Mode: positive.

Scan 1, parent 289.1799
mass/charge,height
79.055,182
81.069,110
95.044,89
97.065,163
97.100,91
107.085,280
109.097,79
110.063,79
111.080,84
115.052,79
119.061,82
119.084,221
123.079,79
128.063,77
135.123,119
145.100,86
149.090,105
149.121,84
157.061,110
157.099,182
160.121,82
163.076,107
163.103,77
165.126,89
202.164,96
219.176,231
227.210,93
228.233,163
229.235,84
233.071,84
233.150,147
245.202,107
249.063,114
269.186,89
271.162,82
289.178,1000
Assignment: The ion is C18H25O3+. tR 3.4 min.

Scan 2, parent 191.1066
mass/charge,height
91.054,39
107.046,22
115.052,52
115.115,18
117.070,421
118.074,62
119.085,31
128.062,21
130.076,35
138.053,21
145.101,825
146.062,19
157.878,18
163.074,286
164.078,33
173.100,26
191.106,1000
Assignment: Precursor loses C2H4 to 163.074, CH2O2 to 145.101. The ion is C12H15O2+. A better scan would help confirm this. Estimated probability 0.98. tR 2.8 min.

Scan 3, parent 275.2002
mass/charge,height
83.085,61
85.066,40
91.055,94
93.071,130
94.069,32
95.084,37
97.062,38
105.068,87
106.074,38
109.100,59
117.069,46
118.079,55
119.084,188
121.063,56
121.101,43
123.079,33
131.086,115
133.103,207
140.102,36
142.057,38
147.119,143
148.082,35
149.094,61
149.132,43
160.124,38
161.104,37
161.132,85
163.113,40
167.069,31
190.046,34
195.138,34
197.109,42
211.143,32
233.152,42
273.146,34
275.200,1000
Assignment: Precursor loses C3H6 to 233.152. The ion is C18H27O2+. tR 2.8 min.

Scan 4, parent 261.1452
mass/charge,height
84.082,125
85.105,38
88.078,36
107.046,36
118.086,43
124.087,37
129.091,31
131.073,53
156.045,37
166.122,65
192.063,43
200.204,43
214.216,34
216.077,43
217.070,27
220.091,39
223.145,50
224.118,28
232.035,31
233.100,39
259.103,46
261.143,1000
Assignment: By mass alone: 129.091 C7H13O2+, 118.086 C5H12NO2+. tR 3.3 min.

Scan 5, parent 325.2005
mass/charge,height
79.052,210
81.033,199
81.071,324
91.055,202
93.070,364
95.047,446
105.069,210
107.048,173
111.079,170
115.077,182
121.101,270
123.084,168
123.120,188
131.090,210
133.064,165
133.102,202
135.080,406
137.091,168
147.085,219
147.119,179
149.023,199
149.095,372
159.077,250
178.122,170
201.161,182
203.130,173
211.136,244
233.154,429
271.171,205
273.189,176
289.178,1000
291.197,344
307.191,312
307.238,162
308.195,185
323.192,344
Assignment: Precursor loses 2 H2O to 289.178. The ion is C18H29O5+. tR 2.8 min.

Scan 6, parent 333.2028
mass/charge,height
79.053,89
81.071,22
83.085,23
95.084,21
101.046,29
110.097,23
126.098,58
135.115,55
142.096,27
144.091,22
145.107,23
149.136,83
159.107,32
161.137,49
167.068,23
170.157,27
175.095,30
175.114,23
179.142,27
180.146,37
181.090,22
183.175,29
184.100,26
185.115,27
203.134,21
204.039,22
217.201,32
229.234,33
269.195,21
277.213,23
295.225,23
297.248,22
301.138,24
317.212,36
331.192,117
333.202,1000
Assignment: The ion is C18H30NaO4+. This ion alone may not settle the call. tR 3.5 min.

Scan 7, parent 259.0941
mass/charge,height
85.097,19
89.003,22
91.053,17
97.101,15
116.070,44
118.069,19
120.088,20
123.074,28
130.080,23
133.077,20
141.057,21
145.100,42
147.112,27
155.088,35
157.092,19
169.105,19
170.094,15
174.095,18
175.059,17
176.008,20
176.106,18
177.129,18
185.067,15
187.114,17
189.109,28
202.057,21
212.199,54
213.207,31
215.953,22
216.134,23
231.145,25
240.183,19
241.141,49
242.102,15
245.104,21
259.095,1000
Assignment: The ion is C13H16NaO4+. This ion alone may not settle the call. tR 2.8 min.

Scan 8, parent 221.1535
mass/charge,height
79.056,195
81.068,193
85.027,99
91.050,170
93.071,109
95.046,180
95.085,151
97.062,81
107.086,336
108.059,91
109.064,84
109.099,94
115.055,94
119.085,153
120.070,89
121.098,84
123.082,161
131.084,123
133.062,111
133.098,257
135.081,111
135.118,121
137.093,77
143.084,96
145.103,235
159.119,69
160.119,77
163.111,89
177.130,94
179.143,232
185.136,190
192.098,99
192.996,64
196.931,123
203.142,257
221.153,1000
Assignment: Precursor loses H2O to 203.142, C2H2O to 179.143. The ion is C14H21O2+. tR 3.3 min.

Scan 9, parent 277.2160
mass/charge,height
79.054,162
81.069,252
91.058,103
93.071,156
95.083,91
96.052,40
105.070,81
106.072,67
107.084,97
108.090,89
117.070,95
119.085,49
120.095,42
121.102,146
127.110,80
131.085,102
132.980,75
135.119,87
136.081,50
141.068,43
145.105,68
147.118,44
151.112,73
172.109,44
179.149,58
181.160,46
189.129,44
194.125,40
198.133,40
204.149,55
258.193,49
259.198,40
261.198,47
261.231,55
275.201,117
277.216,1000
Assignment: The ion is C18H29O2+. tR 3.5 min.

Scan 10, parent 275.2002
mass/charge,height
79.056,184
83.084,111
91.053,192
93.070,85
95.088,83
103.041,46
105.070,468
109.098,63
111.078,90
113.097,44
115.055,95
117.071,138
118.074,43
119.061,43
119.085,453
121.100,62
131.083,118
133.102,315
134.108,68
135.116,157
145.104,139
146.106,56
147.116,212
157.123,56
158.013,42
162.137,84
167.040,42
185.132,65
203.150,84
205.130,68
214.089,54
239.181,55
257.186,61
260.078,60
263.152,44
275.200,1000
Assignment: The ion is C18H27O2+. A better scan would help confirm this. Estimated probability 0.96. tR 3.2 min.

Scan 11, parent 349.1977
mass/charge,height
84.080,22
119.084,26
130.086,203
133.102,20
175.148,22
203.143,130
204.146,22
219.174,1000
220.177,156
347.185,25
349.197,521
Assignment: By mass alone: 130.086 C6H12NO2+. Candidate ion formulas, none certain: C16H33N2O2S2+ 0.12. tR 3.0 min.

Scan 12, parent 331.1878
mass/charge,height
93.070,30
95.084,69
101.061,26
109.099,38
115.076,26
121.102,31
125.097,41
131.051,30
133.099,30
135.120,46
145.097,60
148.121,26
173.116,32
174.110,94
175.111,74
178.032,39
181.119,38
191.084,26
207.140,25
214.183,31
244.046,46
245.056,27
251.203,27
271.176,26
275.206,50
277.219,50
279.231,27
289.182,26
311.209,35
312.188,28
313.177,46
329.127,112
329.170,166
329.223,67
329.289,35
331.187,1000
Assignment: Precursor loses H2O to 313.177. Ion formula probably C18H28NaO4+. tR 3.3 min.

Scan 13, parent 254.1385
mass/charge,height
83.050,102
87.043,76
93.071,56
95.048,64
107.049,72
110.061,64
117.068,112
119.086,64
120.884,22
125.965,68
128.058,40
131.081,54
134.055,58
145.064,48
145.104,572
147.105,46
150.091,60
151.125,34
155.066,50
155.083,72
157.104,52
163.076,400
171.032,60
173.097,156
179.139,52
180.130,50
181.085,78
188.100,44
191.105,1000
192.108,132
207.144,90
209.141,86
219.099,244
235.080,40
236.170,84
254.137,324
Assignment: Precursor loses C3H9NO2 to 163.076. Ion formula probably C13H20NO4+. This ion alone may not settle the call. tR 2.8 min.

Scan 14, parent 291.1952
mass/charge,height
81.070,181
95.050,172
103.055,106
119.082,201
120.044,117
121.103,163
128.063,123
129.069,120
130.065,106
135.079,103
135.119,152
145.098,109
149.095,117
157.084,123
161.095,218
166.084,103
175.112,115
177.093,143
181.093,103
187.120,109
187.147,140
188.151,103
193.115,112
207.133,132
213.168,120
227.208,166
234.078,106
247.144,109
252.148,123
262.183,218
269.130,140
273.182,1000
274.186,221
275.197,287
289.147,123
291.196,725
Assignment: The ion is C18H27O3+. tR 2.9 min.

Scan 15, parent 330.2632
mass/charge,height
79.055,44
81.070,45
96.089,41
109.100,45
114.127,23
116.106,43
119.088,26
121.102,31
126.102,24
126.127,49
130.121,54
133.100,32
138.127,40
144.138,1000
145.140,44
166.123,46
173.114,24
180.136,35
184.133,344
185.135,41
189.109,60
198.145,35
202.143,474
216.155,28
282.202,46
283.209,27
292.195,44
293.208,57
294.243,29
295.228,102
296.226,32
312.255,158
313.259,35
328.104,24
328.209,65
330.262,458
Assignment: The ion is C18H36NO4+. A better scan would help confirm this. Estimated probability 0.96. tR 3.1 min.

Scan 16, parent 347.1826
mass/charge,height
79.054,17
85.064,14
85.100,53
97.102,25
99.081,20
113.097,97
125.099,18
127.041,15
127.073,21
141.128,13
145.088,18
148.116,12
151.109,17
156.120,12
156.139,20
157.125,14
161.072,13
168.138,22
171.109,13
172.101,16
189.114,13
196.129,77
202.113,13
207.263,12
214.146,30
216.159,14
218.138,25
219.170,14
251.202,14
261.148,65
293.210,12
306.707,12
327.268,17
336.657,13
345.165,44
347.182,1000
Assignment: By mass alone: 99.081 C6H11O+, 79.054 C6H7+. tR 3.2 min.

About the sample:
Species: Homo sapiens
Acquired on: maXis
Preparation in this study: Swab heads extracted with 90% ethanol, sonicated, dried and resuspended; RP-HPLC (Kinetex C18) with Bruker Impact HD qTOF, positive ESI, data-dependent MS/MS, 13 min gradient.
Method: RP C18 LC-MS/MS positive, maXis qTOF
Extract: 90% ethanol
Material: feces (swab extract)
Study: AMG 500 antibiotics 09222016
Accession: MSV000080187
